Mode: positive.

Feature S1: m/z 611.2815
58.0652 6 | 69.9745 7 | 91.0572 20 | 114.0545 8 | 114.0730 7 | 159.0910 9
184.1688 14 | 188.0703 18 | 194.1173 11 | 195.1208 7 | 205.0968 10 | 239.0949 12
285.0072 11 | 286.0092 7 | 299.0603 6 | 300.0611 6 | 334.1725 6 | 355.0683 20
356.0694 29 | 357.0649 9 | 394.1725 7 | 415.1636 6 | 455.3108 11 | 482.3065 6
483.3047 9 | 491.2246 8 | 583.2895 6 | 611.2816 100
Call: C33H40N4NaO6+; most likely C33H40N4O6 as [M+Na]+. No structure assigned. Likely class: Peptidomimetics. This ion alone may not settle the call. Estimated probability 0.92. Eluted at 11.2 min.
Annotated peaks: 58.0652 C3H8N+; 114.0545 C5H8NO2+; 159.0910 C10H11N2+; 184.1688 C11H22NO+; 188.0703 C11H10NO2+; 194.1173 C11H16NO2+; 195.1208 C7H16N4NaO+; 205.0968 C11H13N2O2+; 300.0611 C14H10N3O5+; 334.1725 C15H25N3NaO4+; 355.0683 C19H12N2NaO4+; 394.1725 C20H25N3NaO4+; 415.1636 C25H23N2O4+; 491.2246 C25H32N4NaO5+; 583.2895 C32H40N4NaO5+; 611.2816 C33H40N4NaO6+ (precursor)

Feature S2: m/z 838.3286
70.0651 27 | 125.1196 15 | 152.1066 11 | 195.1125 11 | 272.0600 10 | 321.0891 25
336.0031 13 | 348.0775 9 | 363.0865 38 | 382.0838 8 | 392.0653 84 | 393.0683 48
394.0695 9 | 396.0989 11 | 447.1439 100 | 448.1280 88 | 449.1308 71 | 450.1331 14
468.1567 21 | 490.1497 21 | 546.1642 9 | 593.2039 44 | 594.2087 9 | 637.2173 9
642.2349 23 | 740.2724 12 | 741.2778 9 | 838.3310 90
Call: Low-mass fragments fit 152.1066 C9H14NO+, 70.0651 C4H8N+. No formula scored well. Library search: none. Eluted at 5.5 min.

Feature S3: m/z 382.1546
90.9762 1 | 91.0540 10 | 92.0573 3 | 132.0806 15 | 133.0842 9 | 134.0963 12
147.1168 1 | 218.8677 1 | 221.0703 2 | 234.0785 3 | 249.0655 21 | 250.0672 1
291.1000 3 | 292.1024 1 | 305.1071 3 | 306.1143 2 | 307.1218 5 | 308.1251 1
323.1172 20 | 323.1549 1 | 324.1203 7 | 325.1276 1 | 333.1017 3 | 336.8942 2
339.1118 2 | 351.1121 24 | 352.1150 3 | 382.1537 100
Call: Likely Benzomalvin-A, CN1C(=O)c2ccccc2-n2c(nc3ccccc3c2=O)C1Cc1ccccc1 (C24H19N3O2, [M+H]+). Likely class: Pyrimidodiazepines. Estimated probability 0.85. Eluted at 12.3 min.
Annotated peaks: 91.0540 C7H7+ benzyl/tropylium; 132.0806 C9H10N+; 134.0963 C9H12N+; 221.0703 C14H9N2O+; 234.0785 C15H10N2O+•; 249.0655 C15H9N2O2+; 291.1000 C17H13N3O2+•; 305.1071 C22H13N2+; 307.1218 C22H15N2+; 323.1172 C22H15N2O+; 333.1017 C23H13N2O+; 339.1118 C22H15N2O2+; 351.1121 C23H15N2O2+; 382.1537 C24H20N3O2+ (precursor)
Structure candidates for C24H19N3O2 [M+H]+, most likely first: Benzomalvin-A, CN1C(=O)c2ccccc2-n2c(nc3ccccc3c2=O)C1Cc1ccccc1: 0.85; not listed: 0.15

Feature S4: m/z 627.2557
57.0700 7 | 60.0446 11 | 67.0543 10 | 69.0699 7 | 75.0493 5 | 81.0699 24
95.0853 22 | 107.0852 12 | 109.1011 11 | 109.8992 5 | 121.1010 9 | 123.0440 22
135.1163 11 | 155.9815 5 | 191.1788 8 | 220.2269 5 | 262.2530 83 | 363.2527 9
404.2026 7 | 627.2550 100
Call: C33H40KN4O6+; most likely C33H40N4O6 as [M+K]+. No structure assigned. This ion alone may not settle the call. Estimated probability 0.71. Eluted at 11.2 min.
Annotated peaks: 57.0700 C4H9+; 60.0446 C2H6NO+; 67.0543 C5H7+; 69.0699 C5H9+; 81.0699 C6H9+; 95.0853 C7H11+; 107.0852 C8H11+; 109.1011 C8H13+; 121.1010 C9H13+; 123.0440 C7H7O2+; 135.1163 C10H15+; 191.1788 C14H23+; 262.2530 C18H32N+; 627.2550 C33H40KN4O6+ (precursor)

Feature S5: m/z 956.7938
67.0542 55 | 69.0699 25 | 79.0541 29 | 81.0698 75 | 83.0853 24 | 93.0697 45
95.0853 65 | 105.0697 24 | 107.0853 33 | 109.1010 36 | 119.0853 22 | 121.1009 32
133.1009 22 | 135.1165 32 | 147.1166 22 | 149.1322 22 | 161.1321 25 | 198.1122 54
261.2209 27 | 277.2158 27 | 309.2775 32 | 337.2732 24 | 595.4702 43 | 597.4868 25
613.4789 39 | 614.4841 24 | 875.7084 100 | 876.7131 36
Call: Low-mass fragments fit 161.1321 C12H17+, 149.1322 C11H17+, 147.1166 C11H15+, 135.1165 C10H15+, 133.1009 C10H13+, 121.1009 C9H13+, 119.0853 C9H11+, 109.1010 C8H13+, 107.0853 C8H11+, 105.0697 C8H9+, 95.0853 C7H11+, 93.0697 C7H9+, 83.0853 C6H11+, 81.0698 C6H9+, 79.0541 C6H7+, 69.0699 C5H9+, 67.0542 C5H7+. No formula scored well. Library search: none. Eluted at 12.0 min.

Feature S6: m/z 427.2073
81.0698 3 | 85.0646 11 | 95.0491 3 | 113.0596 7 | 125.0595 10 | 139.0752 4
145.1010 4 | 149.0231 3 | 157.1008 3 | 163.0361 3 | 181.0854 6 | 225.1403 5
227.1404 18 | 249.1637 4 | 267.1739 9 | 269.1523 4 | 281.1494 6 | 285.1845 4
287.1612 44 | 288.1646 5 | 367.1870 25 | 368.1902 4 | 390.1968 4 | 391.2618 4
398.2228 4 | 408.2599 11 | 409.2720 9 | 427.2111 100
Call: Mass differences fit C2H4O2 to 367.1870, C6H10O4 to 281.1494. Low-mass fragments fit 157.1008 C12H13+, 145.1010 C11H13+, 139.0752 C8H11O2+, 125.0595 C7H9O2+, 113.0596 C6H9O2+, 95.0491 C6H7O+, 85.0646 C5H9O+, 81.0698 C6H9+. No formula scored well. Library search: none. Eluted at 4.3 min.

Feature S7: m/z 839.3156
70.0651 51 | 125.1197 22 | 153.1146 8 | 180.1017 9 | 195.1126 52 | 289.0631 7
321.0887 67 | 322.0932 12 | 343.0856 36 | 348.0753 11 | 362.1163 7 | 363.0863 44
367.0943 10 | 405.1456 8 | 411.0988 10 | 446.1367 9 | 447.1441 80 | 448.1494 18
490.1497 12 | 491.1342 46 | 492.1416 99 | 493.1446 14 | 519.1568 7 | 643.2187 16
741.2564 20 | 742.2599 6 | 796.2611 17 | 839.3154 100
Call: Low-mass fragments fit 70.0651 C4H8N+. No formula scored well. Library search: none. Eluted at 6.2 min.

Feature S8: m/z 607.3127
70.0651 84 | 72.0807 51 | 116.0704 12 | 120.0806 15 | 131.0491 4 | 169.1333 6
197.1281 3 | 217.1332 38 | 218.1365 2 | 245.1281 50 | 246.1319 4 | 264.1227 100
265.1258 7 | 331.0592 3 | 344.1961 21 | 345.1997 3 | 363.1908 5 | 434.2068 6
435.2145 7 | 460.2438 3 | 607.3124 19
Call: Low-mass fragments fit 169.1333 C9H17N2O+, 120.0806 C8H10N+, 116.0704 C5H10NO2+, 72.0807 C4H10N+, 70.0651 C4H8N+. No formula scored well. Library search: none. Eluted at 4.7 min.

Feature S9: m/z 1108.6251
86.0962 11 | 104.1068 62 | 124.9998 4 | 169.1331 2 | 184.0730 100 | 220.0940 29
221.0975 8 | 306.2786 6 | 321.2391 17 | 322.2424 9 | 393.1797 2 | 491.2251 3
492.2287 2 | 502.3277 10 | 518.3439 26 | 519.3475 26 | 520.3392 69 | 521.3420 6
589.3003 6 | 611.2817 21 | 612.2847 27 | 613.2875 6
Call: Low-mass fragments fit 104.1068 C5H14NO+, 86.0962 C5H12N+. No formula scored well. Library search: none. Eluted at 6.2 min.

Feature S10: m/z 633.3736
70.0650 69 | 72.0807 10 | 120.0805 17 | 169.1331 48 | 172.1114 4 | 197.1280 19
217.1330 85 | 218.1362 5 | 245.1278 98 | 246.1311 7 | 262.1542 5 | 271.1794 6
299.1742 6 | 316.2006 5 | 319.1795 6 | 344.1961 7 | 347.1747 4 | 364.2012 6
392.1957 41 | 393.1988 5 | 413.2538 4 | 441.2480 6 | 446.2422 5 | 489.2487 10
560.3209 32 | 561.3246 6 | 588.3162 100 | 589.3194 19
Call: Mass differences fit C2H7N to 588.3162. Low-mass fragments fit 169.1331 C9H17N2O+, 120.0805 C8H10N+, 72.0807 C4H10N+, 70.0650 C4H8N+. No formula scored well. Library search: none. Eluted at 5.5 min.

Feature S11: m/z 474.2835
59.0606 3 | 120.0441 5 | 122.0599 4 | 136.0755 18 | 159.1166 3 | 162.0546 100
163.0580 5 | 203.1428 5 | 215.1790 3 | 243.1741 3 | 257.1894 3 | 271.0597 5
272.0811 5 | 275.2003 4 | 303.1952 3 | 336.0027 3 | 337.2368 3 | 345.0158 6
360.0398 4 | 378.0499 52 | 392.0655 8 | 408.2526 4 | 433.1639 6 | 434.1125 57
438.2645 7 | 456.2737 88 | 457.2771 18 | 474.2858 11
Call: C27H40NO6+; most likely C27H39NO6 as [M+H]+. No structure assigned. Estimated probability 0.76. Eluted at 5.0 min.
Annotated peaks: 120.0441 C7H6NO+; 136.0755 C8H10NO+; 162.0546 C9H8NO2+; 203.1428 C14H19O+; 275.2003 C18H27O2+; 438.2645 C27H36NO4+; 456.2737 C27H38NO5+; 474.2858 C27H40NO6+ (precursor)

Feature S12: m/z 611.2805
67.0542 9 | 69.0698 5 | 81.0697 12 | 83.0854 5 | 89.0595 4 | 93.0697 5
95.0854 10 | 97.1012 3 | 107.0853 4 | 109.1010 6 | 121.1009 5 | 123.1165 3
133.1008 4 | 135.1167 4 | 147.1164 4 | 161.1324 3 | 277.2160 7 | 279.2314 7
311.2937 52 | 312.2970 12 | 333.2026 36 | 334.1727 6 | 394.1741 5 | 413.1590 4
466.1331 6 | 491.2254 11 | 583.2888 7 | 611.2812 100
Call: Low-mass fragments fit 161.1324 C12H17+, 147.1164 C11H15+, 135.1167 C10H15+, 133.1008 C10H13+, 123.1165 C9H15+, 121.1009 C9H13+, 109.1010 C8H13+, 107.0853 C8H11+, 97.1012 C7H13+, 95.0854 C7H11+, 93.0697 C7H9+, 89.0595 C4H9O2+, 83.0854 C6H11+, 81.0697 C6H9+, 69.0698 C5H9+, 67.0542 C5H7+. Tentative formulas, best first: C32H44NaO10+, score 0.20. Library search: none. Eluted at 9.1 min.

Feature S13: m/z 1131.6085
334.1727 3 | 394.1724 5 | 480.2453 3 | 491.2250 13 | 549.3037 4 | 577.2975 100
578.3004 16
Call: Ion formula C60H84N8NaO12+; adduct and structure open. This ion alone may not settle the call. Some main peaks are unassigned, so the spectrum may be mixed. Eluted at 6.1 min.

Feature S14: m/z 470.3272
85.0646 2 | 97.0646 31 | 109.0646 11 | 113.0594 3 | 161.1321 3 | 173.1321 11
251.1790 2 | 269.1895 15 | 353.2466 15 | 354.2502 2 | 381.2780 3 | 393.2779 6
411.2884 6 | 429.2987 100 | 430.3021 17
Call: Low-mass fragments fit 173.1321 C13H17+, 109.0646 C7H9O+, 97.0646 C6H9O+. No formula scored well. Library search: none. Eluted at 6.3 min.

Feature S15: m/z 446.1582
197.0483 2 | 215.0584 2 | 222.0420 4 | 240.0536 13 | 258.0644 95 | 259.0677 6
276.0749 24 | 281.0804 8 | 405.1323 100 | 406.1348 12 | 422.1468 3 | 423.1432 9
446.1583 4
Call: Tentative formulas, best first: C18H28N3O8S+, score 0.40. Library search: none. Eluted at 3.3 min.

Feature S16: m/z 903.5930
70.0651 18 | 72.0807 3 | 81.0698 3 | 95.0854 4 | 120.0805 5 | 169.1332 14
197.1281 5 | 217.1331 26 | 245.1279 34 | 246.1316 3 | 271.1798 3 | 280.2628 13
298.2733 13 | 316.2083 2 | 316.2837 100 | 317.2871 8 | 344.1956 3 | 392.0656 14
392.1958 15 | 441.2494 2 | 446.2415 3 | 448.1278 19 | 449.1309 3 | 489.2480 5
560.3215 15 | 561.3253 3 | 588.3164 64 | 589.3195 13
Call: Low-mass fragments fit 169.1332 C9H17N2O+, 70.0651 C4H8N+. No formula scored well. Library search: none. Eluted at 5.6 min.

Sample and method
Sample origin: Alternaria
Instrument: Q Exactive
Material: fungal culture extract
Method: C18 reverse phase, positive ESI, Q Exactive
Time: 3 weeks
Extract: ethyl acetate
Project: Chemical and Genetic Fungal Diversity
